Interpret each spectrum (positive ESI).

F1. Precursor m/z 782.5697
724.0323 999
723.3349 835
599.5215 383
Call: Best ion formula, uncertain: C42H82NNaO8P+. Much of the strong signal is not assigned to this ion. tR 20.6 min.

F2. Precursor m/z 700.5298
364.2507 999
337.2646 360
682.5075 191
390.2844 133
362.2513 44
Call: Composition C39H75NO7P+; not identified further. Likely class: Glycerophospholipids. A better scan would help confirm this. Confidence 0.97. tR 20.7 min.
Fragment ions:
362.2513 C25H32NO+
364.2507 C21H34NO4+

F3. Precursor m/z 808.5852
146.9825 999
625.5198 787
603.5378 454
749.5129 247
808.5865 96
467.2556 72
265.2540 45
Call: Composition C44H84NNaO8P+; not identified further. Likely class: Glycerophospholipids. Confidence 0.95. tR 20.8 min.
Fragment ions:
146.9825 C2H5NaO4P+
265.2540 C18H33O+
467.2556 C23H41NaO6P+
749.5129 C41H75NaO8P+ loss of C3H9N
808.5865 C44H84NNaO8P+ (precursor)

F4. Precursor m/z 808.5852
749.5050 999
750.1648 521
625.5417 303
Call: Best ion formula, uncertain: C44H84NNaO8P+. tR 20.8 min.

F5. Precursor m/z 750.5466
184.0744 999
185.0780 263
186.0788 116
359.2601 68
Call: Best ion formula, uncertain: C43H77NO7P+. Likely class: Glycerophospholipids. Confidence 0.82. tR 21.0 min.
Fragment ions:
184.0744 C5H15NO4P+
359.2601 C23H35O3+

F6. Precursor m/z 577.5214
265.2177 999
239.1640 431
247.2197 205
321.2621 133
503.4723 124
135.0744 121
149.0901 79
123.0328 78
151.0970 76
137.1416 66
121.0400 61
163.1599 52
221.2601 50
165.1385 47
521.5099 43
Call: Best ion formula, uncertain: C37H69O4+. tR 21.0 min.

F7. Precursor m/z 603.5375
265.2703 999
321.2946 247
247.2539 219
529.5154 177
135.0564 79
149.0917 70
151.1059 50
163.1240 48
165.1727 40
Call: Composition C39H71O4+; not identified further. A better scan would help confirm this. Much of the strong signal is not assigned to this ion. tR 21.1 min.

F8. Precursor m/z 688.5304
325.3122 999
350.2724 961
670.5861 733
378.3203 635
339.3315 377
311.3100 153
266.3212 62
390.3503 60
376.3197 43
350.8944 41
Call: C38H75NO7P+; most likely C38H74NO7P as [M+H]+. No structure assigned. Likely class: Glycerophospholipids. A better scan would help confirm this. Confidence 0.93. tR 21.2 min.
Fragment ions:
325.3122 C21H41O2+
350.2724 C21H36NO3+

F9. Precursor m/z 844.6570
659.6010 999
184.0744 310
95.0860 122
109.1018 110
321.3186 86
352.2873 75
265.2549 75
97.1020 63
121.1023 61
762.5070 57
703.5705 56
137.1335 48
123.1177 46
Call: Small ions: 121.1023 C9H13+, 109.1018 C8H13+, 97.1020 C7H13+, 95.0860 C7H11+. tR 21.2 min.

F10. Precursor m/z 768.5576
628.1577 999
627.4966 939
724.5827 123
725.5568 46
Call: Best ion formula, uncertain: C43H79NO8P+. Much of the strong signal is not assigned to this ion. tR 21.2 min.

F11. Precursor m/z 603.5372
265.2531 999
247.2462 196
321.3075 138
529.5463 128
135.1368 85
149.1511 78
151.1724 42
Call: Best ion formula, uncertain: C39H71O4+. Confidence 0.79. tR 21.3 min.
Fragment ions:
265.2531 C18H33O+

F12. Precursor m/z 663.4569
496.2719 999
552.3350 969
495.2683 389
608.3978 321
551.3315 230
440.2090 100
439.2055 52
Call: Likely Tris(2,4-di-tert-butylphenyl)phosphate, CC(C)(C)c1ccc(OP(=O)(Oc2ccc(C(C)(C)C)cc2C(C)(C)C)Oc2ccc(C(C)(C)C)cc2C(C)(C)C)c(C(C)(C)C)c1 (C42H63O4P, [M+H]+). tR 21.4 min.

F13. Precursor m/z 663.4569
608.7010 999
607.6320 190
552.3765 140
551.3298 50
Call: Composition C42H64O4P+; not identified further. A better scan would help confirm this. Much of the strong signal is not assigned to this ion. tR 21.4 min.

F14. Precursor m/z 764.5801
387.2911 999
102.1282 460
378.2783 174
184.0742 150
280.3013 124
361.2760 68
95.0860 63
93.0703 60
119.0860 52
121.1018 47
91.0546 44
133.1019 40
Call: Small ions: 119.0860 C9H11+, 102.1282 C6H16N+, 95.0860 C7H11+, 93.0703 C7H9+. tR 21.4 min.

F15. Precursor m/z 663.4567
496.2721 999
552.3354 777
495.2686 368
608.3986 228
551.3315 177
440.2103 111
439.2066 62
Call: Likely Tris(2,4-di-tert-butylphenyl)phosphate, CC(C)(C)c1ccc(OP(=O)(Oc2ccc(C(C)(C)C)cc2C(C)(C)C)Oc2ccc(C(C)(C)C)cc2C(C)(C)C)c(C(C)(C)C)c1 (C42H63O4P, [M+H]+). tR 21.5 min.

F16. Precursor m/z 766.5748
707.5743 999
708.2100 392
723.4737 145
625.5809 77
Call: Best ion formula, uncertain: C44H81NO7P+. A better scan would help confirm this. tR 21.5 min.

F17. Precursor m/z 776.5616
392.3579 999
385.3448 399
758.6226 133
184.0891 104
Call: Composition C45H79NO7P+; not identified further. Likely class: Glycerophospholipids. A better scan would help confirm this. Confidence 0.97. tR 21.6 min.

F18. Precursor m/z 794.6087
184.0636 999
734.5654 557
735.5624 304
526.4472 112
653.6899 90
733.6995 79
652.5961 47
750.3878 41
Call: Best ion formula, uncertain: C46H85NO7P+. A better scan would help confirm this. tR 21.7 min.

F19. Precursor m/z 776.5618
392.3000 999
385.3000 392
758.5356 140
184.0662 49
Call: Best ion formula, uncertain: C45H79NO7P+. A better scan would help confirm this. tR 21.8 min.

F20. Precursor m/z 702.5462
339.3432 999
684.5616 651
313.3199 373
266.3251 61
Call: Composition C39H77NO7P+; not identified further. A better scan would help confirm this. Much of the strong signal is not assigned to this ion. tR 21.9 min.

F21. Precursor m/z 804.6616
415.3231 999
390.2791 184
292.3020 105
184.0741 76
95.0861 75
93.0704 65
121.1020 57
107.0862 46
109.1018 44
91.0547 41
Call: Small ions: 121.1020 C9H13+, 95.0861 C7H11+, 93.0704 C7H9+. tR 21.9 min.

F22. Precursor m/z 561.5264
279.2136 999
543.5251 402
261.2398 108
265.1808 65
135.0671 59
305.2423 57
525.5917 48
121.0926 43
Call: Best ion formula, uncertain: C37H69O3+. A better scan would help confirm this. Much of the strong signal is not assigned to this ion. tR 21.9 min.

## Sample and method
Organism or sample type: Homo sapiens
MS platform: LTQ Orbitrap Velos
Preparation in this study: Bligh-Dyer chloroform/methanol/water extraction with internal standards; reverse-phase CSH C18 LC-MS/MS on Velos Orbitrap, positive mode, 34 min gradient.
Strain: HEK293T
Treatment: viral protein orf7a plasmid
Time: 48 h
Material: cells
Study: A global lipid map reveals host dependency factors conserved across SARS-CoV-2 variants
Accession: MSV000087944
